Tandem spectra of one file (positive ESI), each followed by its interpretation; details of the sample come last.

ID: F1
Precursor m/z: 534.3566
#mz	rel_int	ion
184.074	999
104.107	359	C5H14NO+
125.000	239	C2H6O4P+
86.097	169	C5H12N+
184.098	146	C9H14NO3+
198.918	107
121.109	101
358.854	96
451.931	96
309.946	94
471.768	94
206.885	91
105.110	88
130.089	88
319.833	88
480.208	86
208.138	83
460.022	83
516.286	83
262.099	81
295.239	81	C15H36O3P+
307.018	81
461.882	81
466.572	81
474.268	81
91.053	78	C7H7+
125.010	78
194.049	78
337.260	78
437.143	78
452.762	78
210.068	75
274.901	75
348.888	75
373.997	75
510.338	75
-> Tentative composition C27H53NO7P+. Class: Glycerophospholipids. It comes off at 12.5 min.

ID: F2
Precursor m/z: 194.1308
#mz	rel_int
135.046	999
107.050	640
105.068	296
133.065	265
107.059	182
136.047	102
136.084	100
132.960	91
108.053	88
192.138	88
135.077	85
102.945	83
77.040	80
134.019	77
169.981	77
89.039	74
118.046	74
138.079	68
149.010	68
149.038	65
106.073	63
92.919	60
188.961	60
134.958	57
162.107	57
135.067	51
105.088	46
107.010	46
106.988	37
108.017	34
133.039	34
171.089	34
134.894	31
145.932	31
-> Tentative composition C10H16N3O+. The call may need more than this one scan. It comes off at 12.6 min.

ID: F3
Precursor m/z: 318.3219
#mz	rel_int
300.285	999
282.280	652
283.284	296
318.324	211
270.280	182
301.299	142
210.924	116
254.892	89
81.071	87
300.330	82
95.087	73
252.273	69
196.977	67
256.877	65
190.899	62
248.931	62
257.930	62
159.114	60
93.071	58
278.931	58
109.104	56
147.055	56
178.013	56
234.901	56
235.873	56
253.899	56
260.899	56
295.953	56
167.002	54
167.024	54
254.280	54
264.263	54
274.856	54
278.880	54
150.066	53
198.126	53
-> Tentative composition C22H40N+. A better scan would help confirm this. Some main peaks are unassigned, so the spectrum may be mixed. It comes off at 12.7 min.

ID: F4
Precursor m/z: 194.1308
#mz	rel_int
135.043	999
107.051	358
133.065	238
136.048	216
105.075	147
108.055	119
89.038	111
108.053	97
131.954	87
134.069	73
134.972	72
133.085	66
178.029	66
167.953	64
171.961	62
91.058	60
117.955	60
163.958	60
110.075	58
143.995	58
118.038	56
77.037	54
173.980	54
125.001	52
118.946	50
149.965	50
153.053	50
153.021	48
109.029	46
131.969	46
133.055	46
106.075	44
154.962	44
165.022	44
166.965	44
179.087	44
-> Tentative composition C10H16N3O+. The call may need more than this one scan. It comes off at 12.7 min.

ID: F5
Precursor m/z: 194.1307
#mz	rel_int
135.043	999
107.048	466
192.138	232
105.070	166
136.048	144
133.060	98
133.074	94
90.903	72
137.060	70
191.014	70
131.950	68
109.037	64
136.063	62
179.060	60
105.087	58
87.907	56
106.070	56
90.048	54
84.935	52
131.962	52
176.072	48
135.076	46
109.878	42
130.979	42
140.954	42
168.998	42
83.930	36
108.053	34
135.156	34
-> Tentative composition C10H16N3O+. The call may need more than this one scan. It comes off at 12.8 min.

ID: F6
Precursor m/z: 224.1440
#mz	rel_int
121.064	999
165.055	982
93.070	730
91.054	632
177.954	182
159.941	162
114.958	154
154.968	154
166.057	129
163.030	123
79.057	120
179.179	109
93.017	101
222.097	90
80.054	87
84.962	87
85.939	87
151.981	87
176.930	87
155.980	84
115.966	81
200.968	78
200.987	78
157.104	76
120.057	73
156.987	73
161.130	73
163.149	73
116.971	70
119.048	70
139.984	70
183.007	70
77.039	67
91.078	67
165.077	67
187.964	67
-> By mass alone: 163.149 C12H19+, 93.070 C7H9+. Formula: undetermined. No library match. It comes off at 13.0 min.

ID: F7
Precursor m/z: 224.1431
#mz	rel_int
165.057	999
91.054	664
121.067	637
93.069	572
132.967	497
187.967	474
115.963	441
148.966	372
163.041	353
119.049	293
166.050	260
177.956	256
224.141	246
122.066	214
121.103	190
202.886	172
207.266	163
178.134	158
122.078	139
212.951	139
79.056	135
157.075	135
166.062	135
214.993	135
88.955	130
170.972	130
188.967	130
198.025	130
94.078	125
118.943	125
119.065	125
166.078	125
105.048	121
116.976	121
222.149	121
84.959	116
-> By mass alone: 121.103 C9H13+. Formula: undetermined. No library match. It comes off at 13.2 min.

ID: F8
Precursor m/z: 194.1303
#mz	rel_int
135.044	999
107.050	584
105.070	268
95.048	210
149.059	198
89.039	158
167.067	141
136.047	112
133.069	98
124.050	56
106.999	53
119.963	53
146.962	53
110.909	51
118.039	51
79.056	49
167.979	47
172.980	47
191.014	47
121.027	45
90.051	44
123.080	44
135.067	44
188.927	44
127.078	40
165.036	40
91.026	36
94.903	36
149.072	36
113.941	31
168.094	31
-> Tentative composition C10H16N3O+. It comes off at 13.2 min.

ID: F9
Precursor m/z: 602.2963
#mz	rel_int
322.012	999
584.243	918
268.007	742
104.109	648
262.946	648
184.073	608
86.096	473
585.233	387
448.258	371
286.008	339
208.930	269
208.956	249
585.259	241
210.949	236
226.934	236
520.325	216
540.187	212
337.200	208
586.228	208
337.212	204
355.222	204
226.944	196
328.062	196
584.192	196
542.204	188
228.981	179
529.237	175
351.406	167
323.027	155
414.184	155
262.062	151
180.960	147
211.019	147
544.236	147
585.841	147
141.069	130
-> By mass alone: 104.109 C5H14NO+, 86.096 C5H12N+. Possible markers: 104.109 (choline). Formula: undetermined. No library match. It comes off at 13.6 min.

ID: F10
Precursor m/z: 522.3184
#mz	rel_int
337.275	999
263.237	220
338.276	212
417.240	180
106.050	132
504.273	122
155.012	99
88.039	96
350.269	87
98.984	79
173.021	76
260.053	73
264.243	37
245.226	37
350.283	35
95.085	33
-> By mass alone: 106.050 C3H8NO3+, 88.039 C3H6NO2+. Formula: undetermined. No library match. It comes off at 14.0 min.

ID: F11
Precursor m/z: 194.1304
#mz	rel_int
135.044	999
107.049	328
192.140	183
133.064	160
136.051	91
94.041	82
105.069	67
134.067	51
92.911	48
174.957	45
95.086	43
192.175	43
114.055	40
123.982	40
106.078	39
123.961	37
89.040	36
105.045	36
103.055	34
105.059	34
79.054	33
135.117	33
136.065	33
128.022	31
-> Tentative composition C10H16N3O+. The call may need more than this one scan. It comes off at 14.6 min.

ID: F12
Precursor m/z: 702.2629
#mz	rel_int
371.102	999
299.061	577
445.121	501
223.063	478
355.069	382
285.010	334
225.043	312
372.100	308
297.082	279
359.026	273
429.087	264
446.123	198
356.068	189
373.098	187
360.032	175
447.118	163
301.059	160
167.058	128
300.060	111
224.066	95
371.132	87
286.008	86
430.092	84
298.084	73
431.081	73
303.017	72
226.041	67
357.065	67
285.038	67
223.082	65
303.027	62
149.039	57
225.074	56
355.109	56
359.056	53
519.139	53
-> Reads as siloxane background ion. It comes off at 15.5 min.

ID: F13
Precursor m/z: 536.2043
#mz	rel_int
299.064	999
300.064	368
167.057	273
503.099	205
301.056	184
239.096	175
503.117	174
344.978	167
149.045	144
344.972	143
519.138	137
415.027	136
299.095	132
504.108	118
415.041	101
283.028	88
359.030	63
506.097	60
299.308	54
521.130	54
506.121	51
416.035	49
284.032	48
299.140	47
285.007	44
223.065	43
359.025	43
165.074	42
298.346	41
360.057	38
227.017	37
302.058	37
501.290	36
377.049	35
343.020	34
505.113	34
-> Reads as siloxane background ion. It comes off at 16.0 min.

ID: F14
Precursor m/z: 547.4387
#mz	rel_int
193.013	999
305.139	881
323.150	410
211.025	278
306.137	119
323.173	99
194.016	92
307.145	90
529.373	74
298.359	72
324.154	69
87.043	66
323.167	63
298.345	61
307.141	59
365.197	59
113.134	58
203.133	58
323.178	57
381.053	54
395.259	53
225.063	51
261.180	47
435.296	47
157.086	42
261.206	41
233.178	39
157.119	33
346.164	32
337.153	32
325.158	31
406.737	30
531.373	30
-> By mass alone: 113.134 C8H17+, 87.043 C4H7O2+. Formula: undetermined. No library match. It comes off at 16.1 min.

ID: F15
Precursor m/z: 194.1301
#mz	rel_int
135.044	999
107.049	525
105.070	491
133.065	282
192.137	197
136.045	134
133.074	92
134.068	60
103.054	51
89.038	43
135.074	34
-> Ion formula C10H16N3O+; adduct and structure open. A better scan would help confirm this. It comes off at 16.8 min.

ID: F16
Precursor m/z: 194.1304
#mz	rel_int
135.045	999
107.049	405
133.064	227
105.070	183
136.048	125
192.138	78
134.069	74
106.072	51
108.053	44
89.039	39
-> Ion formula C10H16N3O+; adduct and structure open. A better scan would help confirm this. It comes off at 16.9 min.
